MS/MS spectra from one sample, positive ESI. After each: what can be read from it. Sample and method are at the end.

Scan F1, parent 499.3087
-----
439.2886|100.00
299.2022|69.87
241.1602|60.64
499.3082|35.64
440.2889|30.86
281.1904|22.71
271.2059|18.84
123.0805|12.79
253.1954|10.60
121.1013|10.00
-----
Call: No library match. Formula: undetermined. Neutral losses: C2H4O2 to 439.2886. Fragments with one fitting formula: 123.0805 C8H11O+. Retention 8.7 min.

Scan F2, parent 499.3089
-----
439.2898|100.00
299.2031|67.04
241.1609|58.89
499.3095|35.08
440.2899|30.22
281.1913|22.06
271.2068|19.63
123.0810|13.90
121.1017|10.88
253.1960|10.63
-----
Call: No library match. Formula: undetermined. Neutral losses: C2H4O2 to 439.2898. Fragments with one fitting formula: 123.0810 C8H11O+. Retention 8.7 min.

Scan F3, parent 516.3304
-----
439.2849|100.00 C28H39O4+
299.2007|42.97 C20H27O2+
241.1590|37.89 C17H21O+
499.3045|19.97 C30H43O6+
281.1901|16.21 C20H25O+
440.2869|15.77
123.0804|13.98 C8H11O+
271.2057|13.44 C19H27O+
121.1012|10.97
253.1956|8.55 C19H25+
-----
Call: [M+NH4]+ of C30H42O6; a weak lead is Euphohelioscopin A, CCCC=CC=CC(=O)OC1CC2C(C=C(C)C(=O)C3(OC(C)=O)CC(C)C(O)C3C=C1C)C2(C)C or something close to it. Likely class: Prenol lipids. Retention 8.7 min.
Ranked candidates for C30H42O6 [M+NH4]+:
  Euphohelioscopin A, CCCC=CC=CC(=O)OC1CC2C(C=C(C)C(=O)C3(OC(C)=O)CC(C)C(O)C3C=C1C)C2(C)C: 0.16
  other: 0.84

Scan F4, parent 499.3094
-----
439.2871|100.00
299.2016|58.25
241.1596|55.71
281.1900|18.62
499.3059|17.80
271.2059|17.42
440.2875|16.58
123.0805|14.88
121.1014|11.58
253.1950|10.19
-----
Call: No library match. Formula: undetermined. Fragments with one fitting formula: 123.0805 C8H11O+. Retention 8.7 min.

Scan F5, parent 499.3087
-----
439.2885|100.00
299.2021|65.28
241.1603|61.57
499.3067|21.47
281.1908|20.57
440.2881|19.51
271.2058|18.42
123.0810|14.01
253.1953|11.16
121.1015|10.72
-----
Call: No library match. Formula: undetermined. Neutral losses: C2H4O2 to 439.2885. Fragments with one fitting formula: 123.0810 C8H11O+. Retention 8.7 min.

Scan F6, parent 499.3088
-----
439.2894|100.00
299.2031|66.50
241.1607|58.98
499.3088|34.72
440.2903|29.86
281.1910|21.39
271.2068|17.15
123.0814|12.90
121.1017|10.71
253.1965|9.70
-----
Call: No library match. Formula: undetermined. Neutral losses: C2H4O2 to 439.2894. Retention 8.8 min.

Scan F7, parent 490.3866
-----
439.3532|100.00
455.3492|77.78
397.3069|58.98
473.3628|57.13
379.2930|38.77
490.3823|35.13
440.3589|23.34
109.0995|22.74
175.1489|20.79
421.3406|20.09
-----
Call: Ion formula probably C30H52NO4+. Retention 8.5 min.

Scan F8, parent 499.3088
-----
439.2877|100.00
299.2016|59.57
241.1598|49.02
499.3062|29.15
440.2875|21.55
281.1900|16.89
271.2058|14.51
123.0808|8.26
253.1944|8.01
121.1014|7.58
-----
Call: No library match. Formula: undetermined. Fragments with one fitting formula: 123.0808 C8H11O+. Retention 8.7 min.

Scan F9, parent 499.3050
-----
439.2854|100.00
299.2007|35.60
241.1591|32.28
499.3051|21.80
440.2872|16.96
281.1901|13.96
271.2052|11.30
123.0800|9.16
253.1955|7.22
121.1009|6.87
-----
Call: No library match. Formula: undetermined. Neutral losses: C2H4O2 to 439.2854. Retention 8.6 min.

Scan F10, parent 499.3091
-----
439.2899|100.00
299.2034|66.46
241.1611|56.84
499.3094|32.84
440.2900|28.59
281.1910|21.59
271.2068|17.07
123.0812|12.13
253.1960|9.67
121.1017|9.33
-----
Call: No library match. Formula: undetermined. Neutral losses: C2H4O2 to 439.2899. Retention 8.7 min.

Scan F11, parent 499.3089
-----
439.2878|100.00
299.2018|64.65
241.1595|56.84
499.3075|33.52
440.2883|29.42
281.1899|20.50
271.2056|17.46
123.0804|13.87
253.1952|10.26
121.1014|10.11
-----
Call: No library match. Formula: undetermined. Fragments with one fitting formula: 123.0804 C8H11O+. Retention 8.7 min.

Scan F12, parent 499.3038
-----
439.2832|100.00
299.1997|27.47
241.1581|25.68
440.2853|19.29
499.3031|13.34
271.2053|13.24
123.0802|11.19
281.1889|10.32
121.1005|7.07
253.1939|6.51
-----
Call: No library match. Formula: undetermined. Neutral losses: C2H4O2 to 439.2832. Retention 8.9 min.

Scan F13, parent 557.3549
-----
177.1134|100.00
133.0860|78.71
89.0614|71.92
295.1734|66.11
229.1431|58.50 C12H21O4+
539.3998|41.48
109.1003|38.57 C8H13+
313.1734|35.23 C15H25N2O5+
505.3501|33.52
301.2790|32.45
-----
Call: Ion formula probably C32H49N2O6+. This ion alone may not settle the call. Retention 8.6 min.

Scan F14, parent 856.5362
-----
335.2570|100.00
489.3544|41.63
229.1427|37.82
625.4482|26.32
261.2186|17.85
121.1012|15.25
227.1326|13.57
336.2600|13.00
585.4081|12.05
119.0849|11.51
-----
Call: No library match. Formula: undetermined. Fragments with one fitting formula: 119.0849 C9H11+. Retention 8.9 min.

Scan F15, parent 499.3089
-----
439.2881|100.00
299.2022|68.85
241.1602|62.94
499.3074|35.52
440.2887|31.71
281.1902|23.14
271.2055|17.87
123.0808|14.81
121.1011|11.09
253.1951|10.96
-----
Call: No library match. Formula: undetermined. Neutral losses: C2H4O2 to 439.2881. Fragments with one fitting formula: 123.0808 C8H11O+. Retention 8.7 min.

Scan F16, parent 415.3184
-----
415.3205|100.00 C27H43O3+ precursor
397.3100|40.48 C27H41O2+
175.1467|7.78 C13H19+
379.2964|7.40 C27H39O+
398.3116|6.26
247.2072|5.84
187.1504|4.00
161.1352|3.85
191.1415|3.49 C13H19O+
193.1596|3.17
-----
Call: Composition C27H43O3+; not identified further. This scan alone may not settle the call. Retention 8.9 min.

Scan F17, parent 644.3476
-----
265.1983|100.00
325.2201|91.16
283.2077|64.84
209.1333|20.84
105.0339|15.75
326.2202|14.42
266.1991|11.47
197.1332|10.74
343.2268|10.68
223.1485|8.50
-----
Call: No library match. Formula: undetermined. Retention 8.5 min.

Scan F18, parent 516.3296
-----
439.2825|100.00 C28H39O4+
299.2000|30.79 C20H27O2+
241.1579|25.02 C17H21O+
440.2845|16.25
271.2043|14.99 C19H27O+
123.0799|13.83 C8H11O+
281.1896|11.50 C20H25O+
253.1939|10.05 C19H25+
499.3014|9.19 C30H43O6+
121.1007|6.45
-----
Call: [M+NH4]+ of C30H42O6; a weak lead is Euphohelioscopin A, CCCC=CC=CC(=O)OC1CC2C(C=C(C)C(=O)C3(OC(C)=O)CC(C)C(O)C3C=C1C)C2(C)C or something close to it. Retention 8.9 min.
Ranked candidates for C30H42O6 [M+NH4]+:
  Euphohelioscopin A, CCCC=CC=CC(=O)OC1CC2C(C=C(C)C(=O)C3(OC(C)=O)CC(C)C(O)C3C=C1C)C2(C)C: 0.16
  other: 0.84

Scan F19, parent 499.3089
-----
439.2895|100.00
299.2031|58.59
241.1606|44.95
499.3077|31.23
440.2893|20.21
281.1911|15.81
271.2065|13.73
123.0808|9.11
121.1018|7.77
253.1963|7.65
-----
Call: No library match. Formula: undetermined. Neutral losses: C2H4O2 to 439.2895. Fragments with one fitting formula: 123.0808 C8H11O+. Retention 8.8 min.

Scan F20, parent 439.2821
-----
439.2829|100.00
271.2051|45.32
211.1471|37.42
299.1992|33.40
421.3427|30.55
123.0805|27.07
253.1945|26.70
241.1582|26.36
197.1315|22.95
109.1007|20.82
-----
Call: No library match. Formula: undetermined. Fragments with one fitting formula: 123.0805 C8H11O+, 109.1007 C8H13+. Retention 8.7 min.

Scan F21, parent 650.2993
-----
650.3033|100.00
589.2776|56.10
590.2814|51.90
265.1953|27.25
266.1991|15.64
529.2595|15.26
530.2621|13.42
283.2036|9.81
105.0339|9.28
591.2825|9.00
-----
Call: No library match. Formula: undetermined. Neutral losses: C2H4O2 to 590.2814. Retention 8.8 min.

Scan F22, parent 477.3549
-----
363.2649|100.00
381.2791|73.34 C26H37O2+
159.1166|53.81
441.3370|51.90 C29H45O3+
407.3278|46.34
379.2968|41.43 C27H39O+
459.3808|40.80
125.0955|38.21 C8H13O+
157.1003|37.04 C12H13+
253.1932|32.47 C19H25+
-----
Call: Likely formula C29H48O5 ([M+H]+, ion C29H49O5+). Likely class: Steroids and steroid derivatives. Retention 9.1 min.

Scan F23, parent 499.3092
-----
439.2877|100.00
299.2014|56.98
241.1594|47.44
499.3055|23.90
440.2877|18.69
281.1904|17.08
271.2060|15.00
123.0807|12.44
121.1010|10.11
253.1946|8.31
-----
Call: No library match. Formula: undetermined. Fragments with one fitting formula: 123.0807 C8H11O+. Retention 8.7 min.

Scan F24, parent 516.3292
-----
439.2833|100.00 C28H39O4+
299.2000|52.59 C20H27O2+
241.1578|43.14 C17H21O+
499.3033|22.14 C30H43O6+
281.1893|19.67 C20H25O+
440.2865|16.83
271.2048|16.78 C19H27O+
123.0800|16.11 C8H11O+
121.1006|12.60
253.1951|9.17 C19H25+
-----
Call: [M+NH4]+ of C30H42O6; a weak lead is Euphohelioscopin A, CCCC=CC=CC(=O)OC1CC2C(C=C(C)C(=O)C3(OC(C)=O)CC(C)C(O)C3C=C1C)C2(C)C or something close to it. Likely class: Prenol lipids. Retention 8.6 min.
Ranked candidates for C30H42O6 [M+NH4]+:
  Euphohelioscopin A, CCCC=CC=CC(=O)OC1CC2C(C=C(C)C(=O)C3(OC(C)=O)CC(C)C(O)C3C=C1C)C2(C)C: 0.16
  other: 0.84

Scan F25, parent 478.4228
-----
425.3757|100.00 C30H49O+
443.3858|92.82 C30H51O2+
478.4236|36.16 C30H56NO3+ precursor
191.1792|27.22 C14H23+
247.2053|19.43 C17H27O+
444.3905|18.08
426.3820|16.66
203.1794|15.87 C15H23+
127.1110|12.27 C8H15O+
217.1941|10.59 C16H25+
-----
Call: [M+NH4]+ of C30H52O3; a weak lead is Cabraleadiol, CC(C)(O)C1CCC(C)(C2CCC3(C)C2CCC2C4(C)CCC(O)C(C)(C)C4CCC23C)O1 or something close to it. Retention 9.2 min.
Ranked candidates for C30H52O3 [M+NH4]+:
  Cabraleadiol, CC(C)(O)C1CCC(C)(C2CCC3(C)C2CCC2C4(C)CCC(O)C(C)(C)C4CCC23C)O1: 0.18
  C=C(CCC(O)C(C)(C)O)C1CCC2(C)C1CCC1C3(C)CCC(O)C(C)(C)C3CCC12C: 0.04
  Protopanaxadiol, CC(C)=CCCC(C)(O)C1CCC2(C)C1C(O)CC1C3(C)CCC(O)C(C)(C)C3CCC12C: 0.03
  other: 0.75

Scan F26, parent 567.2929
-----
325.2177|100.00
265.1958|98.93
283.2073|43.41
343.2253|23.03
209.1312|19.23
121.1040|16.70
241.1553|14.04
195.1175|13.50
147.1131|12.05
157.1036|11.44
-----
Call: Ion formula probably C33H43O8+. This scan alone may not settle the call. Retention 8.8 min.

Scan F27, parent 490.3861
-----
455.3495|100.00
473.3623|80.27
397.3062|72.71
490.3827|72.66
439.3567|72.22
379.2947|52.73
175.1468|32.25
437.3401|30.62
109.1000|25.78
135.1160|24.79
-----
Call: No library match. Formula: undetermined. Neutral losses: NH3 to 473.3623, H2O + NH3 to 455.3495. Fragments with one fitting formula: 109.1000 C8H13+. Retention 8.6 min.

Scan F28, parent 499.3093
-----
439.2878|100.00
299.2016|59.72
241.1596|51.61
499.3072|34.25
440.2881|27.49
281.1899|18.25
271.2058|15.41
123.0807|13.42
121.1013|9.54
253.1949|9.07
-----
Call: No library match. Formula: undetermined. Fragments with one fitting formula: 123.0807 C8H11O+. Retention 8.7 min.

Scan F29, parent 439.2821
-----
299.1997|100.00 C20H27O2+
121.1014|27.71
281.1878|24.19 C20H25O+
271.2023|19.97
253.1932|17.32 C19H25+
163.0750|17.29 C10H11O2+
175.1473|17.09 C13H19+
421.3441|14.07
107.0874|13.83
109.1020|11.36
-----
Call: Ion formula probably C28H39O4+. Retention 9.1 min.

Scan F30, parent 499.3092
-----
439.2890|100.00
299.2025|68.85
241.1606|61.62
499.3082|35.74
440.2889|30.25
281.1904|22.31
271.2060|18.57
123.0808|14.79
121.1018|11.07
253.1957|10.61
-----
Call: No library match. Formula: undetermined. Neutral losses: C2H4O2 to 439.2890. Fragments with one fitting formula: 123.0808 C8H11O+. Retention 8.7 min.

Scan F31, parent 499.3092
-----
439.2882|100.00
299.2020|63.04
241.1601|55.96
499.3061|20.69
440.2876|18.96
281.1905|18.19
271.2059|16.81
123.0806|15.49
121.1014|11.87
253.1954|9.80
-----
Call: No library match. Formula: undetermined. Fragments with one fitting formula: 123.0806 C8H11O+. Retention 8.7 min.

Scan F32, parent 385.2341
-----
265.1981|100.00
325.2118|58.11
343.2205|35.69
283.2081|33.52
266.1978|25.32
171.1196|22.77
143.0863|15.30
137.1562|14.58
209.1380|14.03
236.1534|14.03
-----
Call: Ion formula probably C24H33O4+. Some main peaks are unassigned, so the spectrum may be mixed. Retention 8.8 min.

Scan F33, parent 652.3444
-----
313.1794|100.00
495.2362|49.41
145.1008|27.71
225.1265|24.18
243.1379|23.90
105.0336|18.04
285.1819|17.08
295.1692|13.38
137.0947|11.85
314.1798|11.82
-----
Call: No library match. Formula: undetermined. Retention 9.0 min.

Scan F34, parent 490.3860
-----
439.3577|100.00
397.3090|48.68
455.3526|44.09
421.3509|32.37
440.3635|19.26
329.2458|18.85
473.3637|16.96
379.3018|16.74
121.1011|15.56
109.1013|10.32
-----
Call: Ion formula probably C30H52NO4+. Retention 8.8 min.

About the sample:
Source given for the study: eudicotyledons
Instrument: Maxis II q-TOF
Preparation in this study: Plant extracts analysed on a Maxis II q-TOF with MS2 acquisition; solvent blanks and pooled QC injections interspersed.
Dataset: Various plant parts
